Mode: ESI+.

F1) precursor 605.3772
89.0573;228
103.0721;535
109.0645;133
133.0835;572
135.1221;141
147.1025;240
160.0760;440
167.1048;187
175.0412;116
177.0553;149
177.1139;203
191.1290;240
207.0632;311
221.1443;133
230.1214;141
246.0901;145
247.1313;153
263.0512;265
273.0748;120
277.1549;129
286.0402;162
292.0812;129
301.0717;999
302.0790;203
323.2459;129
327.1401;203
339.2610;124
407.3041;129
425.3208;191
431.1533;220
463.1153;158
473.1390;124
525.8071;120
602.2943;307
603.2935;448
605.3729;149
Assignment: Best ion formula, uncertain: C27H57O14+. A better scan would help confirm this. RT = 2.9 min

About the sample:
Species: Citrus sinensis
Mass spectrometer: maXis 4G
This injection: extract: ethanol (100%); material: leaf
Data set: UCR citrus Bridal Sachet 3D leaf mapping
Keywords: citrus, orange, HLB, greening, leaf
